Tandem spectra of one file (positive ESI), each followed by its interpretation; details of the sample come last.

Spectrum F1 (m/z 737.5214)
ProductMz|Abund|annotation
125.001|82|C2H6O4P+
184.074|999|C5H15NO4P+
185.078|141|
185.991|108|
264.265|60|
469.272|68|C25H42O6P+
691.517|41|C40H72N2O5P+ (loss of CH2O2)
735.512|50|
737.519|672|C41H74N2O7P+ (precursor)
-> Ion C41H74N2O7P+, likely [M+H]+ of C41H73N2O7P; structure open. Retention 6.8 min.

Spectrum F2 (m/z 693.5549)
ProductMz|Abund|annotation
95.085|41|C7H11+
264.272|41|
267.236|49|
284.300|54|
308.295|116|C20H38NO+
326.305|169|C20H40NO2+
360.321|137|
532.508|77|C35H66NO2+
534.529|64|C35H68NO2+
535.532|44|
550.519|725|C35H68NO3+
551.524|303|
552.534|999|C35H70NO3+
553.538|444|
554.537|77|
-> Tentatively the lipid PE-Cer 35:0;O3 (C37H77N2O7P, [M+H]+). Retention 6.5 min.

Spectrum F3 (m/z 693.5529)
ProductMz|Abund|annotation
81.071|54|C6H9+
95.087|46|C7H11+
158.961|45|
184.072|43|
266.287|112|
267.231|46|C17H31O2+
267.290|43|
284.294|60|C18H38NO+
308.296|84|C20H38NO+
326.305|63|C20H40NO2+
360.325|157|
532.512|74|C35H66NO2+
550.520|999|C35H68NO3+
551.523|309|
552.537|608|C35H70NO3+
553.537|238|
554.534|60|
555.540|43|
-> Tentatively the lipid PE-Cer 35:0;O3 (C37H77N2O7P, [M+H]+). Retention 6.4 min.

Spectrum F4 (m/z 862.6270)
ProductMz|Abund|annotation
164.001|135|
184.071|110|
200.951|88|C2HO11+
226.953|263|
249.919|103|
252.272|253|
262.254|83|C18H32N+
264.268|999|C18H34N+
265.277|205|
320.863|110|
393.198|104|
502.500|121|C34H64NO+
520.507|530|C34H66NO2+
521.509|116|
554.961|83|
621.642|107|
705.608|92|C44H81O6+
807.566|86|
-> Ion C46H88NO13+, likely [M+H]+ of C46H87NO13; structure open. Retention 6.8 min.

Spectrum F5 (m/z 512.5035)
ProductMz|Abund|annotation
88.074|55|
113.134|64|C8H17+
162.948|53|
224.886|61|
226.178|64|
244.844|80|
249.028|59|
253.270|72|
256.266|593|C16H34NO+
257.262|154|
258.268|64|
274.272|209|
283.265|999|C18H35O2+
284.268|296|
311.310|79|
381.226|59|
387.133|57|
512.508|404|C32H66NO3+ (precursor)
-> Composition C32H66NO3+; not identified further. A better scan would help confirm this. Retention 6.7 min.

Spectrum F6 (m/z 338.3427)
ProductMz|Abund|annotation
81.071|707|C6H9+
83.087|999|C6H11+
86.060|454|C4H8NO+
93.072|221|
95.085|396|C7H11+
97.066|425|C6H9O+
97.102|807|C7H13+
100.076|368|C5H10NO+
111.082|404|C7H11O+
114.092|434|C6H12NO+
121.101|428|C9H13+
125.096|482|C8H13O+
128.104|193|
135.116|533|C10H15+
142.121|190|
149.133|212|C11H17+
321.312|305|
338.342|385|C22H44NO+ (precursor)
-> Ion C22H44NO+, likely [M+H]+ of C22H43NO; structure open. Retention 6.4 min.

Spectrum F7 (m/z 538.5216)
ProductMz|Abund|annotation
200.951|286|
252.271|119|
262.256|62|C18H32N+
264.269|999|C18H34N+
265.271|133|
282.272|61|
311.293|48|
336.925|55|
-> Tentatively the lipid Cer 34:1;O2 (C34H67NO3, [M+H]+). Retention 6.8 min.

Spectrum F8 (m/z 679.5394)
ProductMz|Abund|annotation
90.978|100|
95.086|59|C7H11+
200.953|280|
226.958|80|
308.297|57|C20H38NO+
312.288|114|C19H38NO2+
326.312|109|
383.275|56|
476.280|63|
494.890|54|
502.495|84|
520.509|79|C34H66NO2+
536.500|73|
538.521|999|C34H68NO3+
539.517|245|C33H67N2O3+
540.525|84|
659.484|59|
677.502|178|
-> Best ion formula, uncertain: C36H76N2O7P+. Class: Organic phosphoric acids and derivatives. Retention 6.3 min.

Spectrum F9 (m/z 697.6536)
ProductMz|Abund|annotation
135.084|104|
138.050|87|
158.958|84|
168.067|131|
186.914|78|
226.947|162|
264.272|91|
278.927|80|
288.918|171|
328.318|78|
356.874|91|
360.325|999|
361.322|348|
373.281|89|C21H38N2NaO2+
552.531|304|
553.544|466|C36H70N2Na+
554.531|158|C36H69NNaO+
560.512|106|
-> Best ion formula, uncertain: C44H86N2NaO2+. A better scan would help confirm this. Retention 6.4 min.

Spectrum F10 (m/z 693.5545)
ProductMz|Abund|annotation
308.294|85|C20H38NO+
326.305|152|C20H40NO2+
534.528|90|C35H68NO2+
550.519|311|C35H68NO3+
551.523|159|
552.534|999|C35H70NO3+
553.539|459|
554.539|77|
-> Tentatively the lipid PE-Cer 35:0;O3 (C37H77N2O7P, [M+H]+). Retention 6.6 min.

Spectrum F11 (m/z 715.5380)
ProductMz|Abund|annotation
120.966|186|
128.953|253|
164.012|155|
184.074|827|
185.073|205|
315.192|151|
348.291|547|C22H38NO2+
404.250|201|
405.265|157|
572.504|999|
573.506|182|
574.515|612|C35H69NNaO3+
575.529|310|
576.524|199|
592.525|153|
670.480|488|C35H70NNaO7P+ (loss of C2H7N)
671.484|500|
672.492|953|C35H72NNaO7P+ (loss of C2H5N)
-> Composition C37H77N2NaO7P+; not identified further. A better scan would help confirm this. Retention 6.5 min.

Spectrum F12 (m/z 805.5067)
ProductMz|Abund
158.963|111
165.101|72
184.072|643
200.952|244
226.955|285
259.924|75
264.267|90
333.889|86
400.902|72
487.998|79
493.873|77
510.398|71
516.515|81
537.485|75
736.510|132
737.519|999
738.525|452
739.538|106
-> No confident match or formula. Retention 6.7 min.

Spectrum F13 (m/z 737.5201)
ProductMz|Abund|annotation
125.000|50|C2H6O4P+
158.962|50|
167.979|42|
184.073|999|C5H15NO4P+
184.887|65|
185.077|201|
185.992|79|
200.952|81|
264.930|73|
469.278|129|
479.122|48|
511.286|56|C27H44O7P+
683.460|42|
735.501|91|
737.518|369|C41H74N2O7P+ (precursor)
-> Tentatively the lipid SM 36:6;O3 (C41H73N2O7P, [M+H]+). Retention 6.5 min.

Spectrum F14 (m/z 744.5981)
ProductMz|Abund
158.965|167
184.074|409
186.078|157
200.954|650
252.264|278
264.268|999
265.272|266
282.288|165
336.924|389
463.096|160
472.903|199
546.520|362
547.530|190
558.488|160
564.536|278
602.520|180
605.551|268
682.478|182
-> Mass differences fit C6H12O6 to 564.536. Retention 6.6 min.

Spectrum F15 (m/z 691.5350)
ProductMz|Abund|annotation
85.104|61|
90.978|64|
184.073|138|C5H15NO4P+
193.073|43|C6H14N2O3P+
266.291|50|
267.233|48|C17H31O2+
306.288|40|
326.304|49|C20H40NO2+
532.444|40|
550.518|999|C35H68NO3+
551.522|385|
552.537|302|C35H70NO3+
553.536|171|
-> Best ion formula, uncertain: C37H76N2O7P+. Retention 6.3 min.

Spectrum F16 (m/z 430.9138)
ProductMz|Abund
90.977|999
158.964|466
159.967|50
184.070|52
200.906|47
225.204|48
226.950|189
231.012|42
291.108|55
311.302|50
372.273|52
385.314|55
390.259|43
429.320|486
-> Reads as inorganic or metal-containing ion. Retention 6.8 min.

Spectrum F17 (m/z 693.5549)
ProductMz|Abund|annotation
266.288|42|
308.293|63|
326.307|144|C20H40NO2+
534.523|80|C35H68NO2+
550.518|305|C35H68NO3+
551.522|116|
552.535|999|C35H70NO3+
553.540|382|
554.548|68|
-> Tentatively the lipid PE-Cer 35:0;O3 (C37H77N2O7P, [M+H]+). Retention 6.6 min.

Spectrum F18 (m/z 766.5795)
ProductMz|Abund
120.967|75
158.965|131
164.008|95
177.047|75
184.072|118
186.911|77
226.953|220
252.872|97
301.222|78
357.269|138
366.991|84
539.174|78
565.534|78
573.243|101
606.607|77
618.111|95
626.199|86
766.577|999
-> Best ion formula, uncertain: C44H81NO7P+. A better scan would help confirm this. Retention 6.6 min.

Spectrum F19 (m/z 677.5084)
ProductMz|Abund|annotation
165.170|47|
200.954|290|
252.270|62|C17H34N+
264.275|45|
308.295|98|
326.312|148|
435.292|116|
518.503|79|
520.506|58|C32H67NNaO2+
536.494|76|
537.510|114|C35H66N2Na+
538.519|734|C34H68NO3+
539.523|132|
540.528|86|
590.479|211|
615.510|55|C36H68N2NaO4+ (loss of CH2O3)
659.478|65|
677.510|999|C37H70N2NaO7+ (precursor)
-> Ion C37H70N2NaO7+, likely [M+Na]+ of C37H70N2O7; structure open. Another ion of the same compound would help confirm this. Retention 6.6 min.

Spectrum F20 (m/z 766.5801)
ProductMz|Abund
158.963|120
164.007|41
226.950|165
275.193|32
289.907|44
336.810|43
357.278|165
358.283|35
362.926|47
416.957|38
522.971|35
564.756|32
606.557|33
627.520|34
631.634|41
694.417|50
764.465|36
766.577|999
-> Best ion formula, uncertain: C44H81NO7P+. A better scan would help confirm this. Retention 6.7 min.

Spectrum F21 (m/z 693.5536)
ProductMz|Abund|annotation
266.287|49|C18H36N+
308.298|55|C20H38NO+
326.306|116|C20H40NO2+
360.324|52|
534.531|74|
550.519|524|C35H68NO3+
551.524|178|
552.536|999|C35H70NO3+
553.538|319|
554.544|77|
-> Tentatively the lipid PE-Cer 35:0;O3 (C37H77N2O7P, [M+H]+). Retention 6.5 min.

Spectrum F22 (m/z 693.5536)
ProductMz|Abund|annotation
308.295|40|C20H38NO+
326.307|159|C20H40NO2+
327.310|55|
534.523|65|C35H68NO2+
550.521|339|C35H68NO3+
551.522|143|
552.535|999|C35H70NO3+
553.539|395|
554.543|54|
-> Tentatively the lipid PE-Cer 35:0;O3 (C37H77N2O7P, [M+H]+). Retention 6.5 min.

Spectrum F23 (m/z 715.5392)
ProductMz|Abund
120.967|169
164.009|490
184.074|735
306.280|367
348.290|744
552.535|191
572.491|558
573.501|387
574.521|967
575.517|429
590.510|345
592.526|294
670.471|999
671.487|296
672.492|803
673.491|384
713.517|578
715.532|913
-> Mass differences fit C3H6 to 673.491, C2H8NO4P to 574.521. Retention 6.5 min.

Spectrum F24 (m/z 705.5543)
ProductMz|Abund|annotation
90.977|46|
158.964|60|
184.073|999|C5H15NO4P+
185.075|66|
200.954|111|
226.951|280|
278.290|49|
341.271|79|
564.536|394|C36H70NO3+
565.543|126|
566.545|44|
-> Best ion formula, uncertain: C38H78N2O7P+. Retention 6.8 min.

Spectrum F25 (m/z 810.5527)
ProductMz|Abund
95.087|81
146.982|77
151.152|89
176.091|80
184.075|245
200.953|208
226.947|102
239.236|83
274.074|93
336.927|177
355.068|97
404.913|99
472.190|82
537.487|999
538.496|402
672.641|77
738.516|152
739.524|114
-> Small ions: 95.087 C7H11+. Retention 6.8 min.

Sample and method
Source: Prevotella disiens
Mass spectrometer: maXis
Study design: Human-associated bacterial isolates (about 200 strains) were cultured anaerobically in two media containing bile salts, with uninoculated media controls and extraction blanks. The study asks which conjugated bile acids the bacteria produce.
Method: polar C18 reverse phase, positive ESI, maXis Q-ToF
Medium: fecal culture medium with bile salts
Strain: Prevotella disiens DNF00882
Material: bacterial culture
Time: 72 h anaerobic incubation
Extract: methanol
Data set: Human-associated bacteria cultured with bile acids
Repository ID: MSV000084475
